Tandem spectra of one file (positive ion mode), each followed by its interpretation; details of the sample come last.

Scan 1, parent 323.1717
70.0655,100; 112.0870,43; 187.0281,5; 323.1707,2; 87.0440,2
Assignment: Ion formula probably C15H23N4O4+. Elutes at 0.7 min.
Fragment ions: 70.0655 C4H8N+; 112.0870 C5H10N3+; 323.1707 precursor

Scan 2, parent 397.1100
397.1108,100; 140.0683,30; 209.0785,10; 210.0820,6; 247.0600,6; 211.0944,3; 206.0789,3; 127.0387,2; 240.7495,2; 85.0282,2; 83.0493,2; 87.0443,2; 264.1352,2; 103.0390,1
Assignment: Ion formula probably C16H22NaO10+. This scan alone may not settle the call. Elutes at 0.7 min.

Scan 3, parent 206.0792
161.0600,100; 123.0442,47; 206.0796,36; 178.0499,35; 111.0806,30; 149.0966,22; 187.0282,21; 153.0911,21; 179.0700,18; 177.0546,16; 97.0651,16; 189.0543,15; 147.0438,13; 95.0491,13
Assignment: Ion formula C9H13NNaO3+; adduct and structure open. Another ion of the same compound would help confirm this. Elutes at 0.7 min.

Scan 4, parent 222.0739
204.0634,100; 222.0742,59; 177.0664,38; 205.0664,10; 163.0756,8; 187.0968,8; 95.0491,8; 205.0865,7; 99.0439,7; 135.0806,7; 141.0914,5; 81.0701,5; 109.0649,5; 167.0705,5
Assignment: Ion C9H13NNaO4+, likely [M+Na]+ of C9H13NO4; structure open. This scan alone may not settle the call. Elutes at 0.8 min.
Fragment ions: 81.0701 C6H9+ loss of C3H4NNaO4; 95.0491 C6H7O+ loss of C3H6NNaO3; 99.0439 C5H7O2+ loss of C4H6NNaO2; 109.0649 C7H9O+ loss of C2H4NNaO3; 135.0806 C9H11O+ loss of H2NNaO3; 141.0914 C8H13O2+ loss of CNNaO2; 167.0705 C9H11O3+ loss of H2NNaO; 204.0634 C9H11NNaO3+ loss of H2O; 222.0742 precursor

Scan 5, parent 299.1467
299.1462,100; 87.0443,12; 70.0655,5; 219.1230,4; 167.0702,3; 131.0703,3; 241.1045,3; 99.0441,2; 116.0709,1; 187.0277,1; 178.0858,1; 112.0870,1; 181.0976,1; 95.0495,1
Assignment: By mass alone: 131.0703 C6H11O3+, 116.0709 C5H10NO2+, 112.0870 C5H10N3+, 99.0441 C5H7O2+, 95.0495 C6H7O+, 87.0443 C4H7O2+, 70.0655 C4H8N+. Often a marker: 70.0655 (proline immonium); isomers are possible. Elutes at 0.7 min.

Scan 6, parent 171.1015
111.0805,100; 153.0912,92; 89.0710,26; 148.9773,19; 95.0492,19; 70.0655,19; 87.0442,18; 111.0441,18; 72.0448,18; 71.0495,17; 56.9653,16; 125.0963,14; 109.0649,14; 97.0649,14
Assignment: Neutral losses: H2O to 153.0912, CH2O2 to 125.0963, C2H4O2 to 111.0805. By mass alone: 125.0963 C8H13O+, 111.0805 C7H11O+, 111.0441 C6H7O2+, 109.0649 C7H9O+, 97.0649 C6H9O+, 95.0492 C6H7O+, 87.0442 C4H7O2+, 71.0495 C4H7O+. Elutes at 0.7 min.

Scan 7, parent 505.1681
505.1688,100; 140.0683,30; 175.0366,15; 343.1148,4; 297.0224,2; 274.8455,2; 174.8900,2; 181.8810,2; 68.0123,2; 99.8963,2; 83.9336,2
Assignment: Ion formula probably C23H30NaO11+. Another ion of the same compound would help confirm this. Elutes at 0.8 min.

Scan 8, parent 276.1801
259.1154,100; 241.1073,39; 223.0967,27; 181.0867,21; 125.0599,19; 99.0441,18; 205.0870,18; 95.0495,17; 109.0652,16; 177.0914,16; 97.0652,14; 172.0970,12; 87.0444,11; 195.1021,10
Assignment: Ion formula C13H26NO5+; adduct and structure open. Another ion of the same compound would help confirm this. Elutes at 0.8 min.

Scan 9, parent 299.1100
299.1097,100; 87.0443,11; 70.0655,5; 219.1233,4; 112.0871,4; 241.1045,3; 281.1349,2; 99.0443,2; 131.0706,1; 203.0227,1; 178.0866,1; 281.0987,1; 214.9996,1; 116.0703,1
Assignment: By mass alone: 131.0706 C6H11O3+, 116.0703 C5H10NO2+, 112.0871 C5H10N3+, 99.0443 C5H7O2+, 87.0443 C4H7O2+, 70.0655 C4H8N+. Often a marker: 70.0655 (proline immonium); isomers are possible. Elutes at 0.7 min.

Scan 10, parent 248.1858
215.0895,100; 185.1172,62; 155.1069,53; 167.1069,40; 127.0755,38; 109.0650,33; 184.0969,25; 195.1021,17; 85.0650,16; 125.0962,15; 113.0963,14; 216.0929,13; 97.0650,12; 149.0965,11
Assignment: Ion C12H26NO4+, likely [M+NH4]+ of C12H22O4; structure open. Elutes at 0.7 min.
Fragment ions: 85.0650 C5H9O+ loss of C7H17NO3; 97.0650 C6H9O+ loss of C6H17NO3; 109.0650 C7H9O+ loss of C5H17NO3; 113.0963 C7H13O+ loss of C5H13NO3; 125.0962 C8H13O+ loss of C4H13NO3; 127.0755 C7H11O2+ loss of C5H15NO2; 149.0965 C10H13O+ loss of C2H13NO3; 155.1069 C9H15O2+ loss of C3H11NO2; 167.1069 C10H15O2+ loss of C2H11NO2; 185.1172 C10H17O3+ loss of C2H9NO

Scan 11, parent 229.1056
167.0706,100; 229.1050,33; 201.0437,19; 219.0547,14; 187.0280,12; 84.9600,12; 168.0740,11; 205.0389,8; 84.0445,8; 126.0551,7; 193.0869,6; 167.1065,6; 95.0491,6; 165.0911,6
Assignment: Ion formula probably C9H18NaO5+. This scan alone may not settle the call. Elutes at 0.7 min.

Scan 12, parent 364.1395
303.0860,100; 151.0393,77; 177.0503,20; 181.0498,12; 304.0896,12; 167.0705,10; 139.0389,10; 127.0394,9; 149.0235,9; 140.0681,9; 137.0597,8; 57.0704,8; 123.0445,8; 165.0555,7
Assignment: Ion formula probably C18H22NO7+. Elutes at 0.8 min.
Fragment ions: 57.0704 C4H9+; 123.0445 C7H7O2+; 127.0394 C6H7O3+; 137.0597 C8H9O2+; 139.0389 C7H7O3+; 149.0235 C8H5O3+; 151.0393 C8H7O3+; 165.0555 C9H9O3+ loss of C9H13NO4; 167.0705 C9H11O3+ loss of C9H11NO4; 181.0498 C9H9O4+ loss of C9H13NO3; 303.0860 C16H15O6+ loss of C2H7NO

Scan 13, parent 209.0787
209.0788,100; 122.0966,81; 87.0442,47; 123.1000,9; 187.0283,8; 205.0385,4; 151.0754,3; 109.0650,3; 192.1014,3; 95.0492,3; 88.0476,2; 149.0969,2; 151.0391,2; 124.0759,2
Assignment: Ion formula C9H14NaO4+; adduct and structure open. Another ion of the same compound would help confirm this. Elutes at 0.7 min.

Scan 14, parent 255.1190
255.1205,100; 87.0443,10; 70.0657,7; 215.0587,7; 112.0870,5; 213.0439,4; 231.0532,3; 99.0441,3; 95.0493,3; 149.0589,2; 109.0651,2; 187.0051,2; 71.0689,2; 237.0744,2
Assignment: By mass alone: 112.0870 C5H10N3+, 99.0441 C5H7O2+, 87.0443 C4H7O2+. Elutes at 0.7 min.

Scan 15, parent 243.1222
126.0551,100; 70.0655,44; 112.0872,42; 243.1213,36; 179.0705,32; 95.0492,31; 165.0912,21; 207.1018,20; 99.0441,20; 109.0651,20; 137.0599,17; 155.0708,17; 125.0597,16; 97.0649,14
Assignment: Neutral losses: 2 H2O to 207.1018, C6H10O4 to 97.0649. By mass alone: 155.0708 C8H11O3+, 125.0597 C7H9O2+, 109.0651 C7H9O+, 99.0441 C5H7O2+, 97.0649 C6H9O+, 95.0492 C6H7O+, 70.0655 C4H8N+. Often a marker: 70.0655 (proline immonium); isomers are possible. Elutes at 0.8 min.

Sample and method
Organism: Homo sapiens
Mass spectrometer: Q Exactive
Sample metadata: time: day 6; extract: ethanol-water (9:1); method: C18 reverse phase, positive ESI, Q Exactive; material: oral cavity swab
Keywords: SEED, untargeted metabolomics, fecal
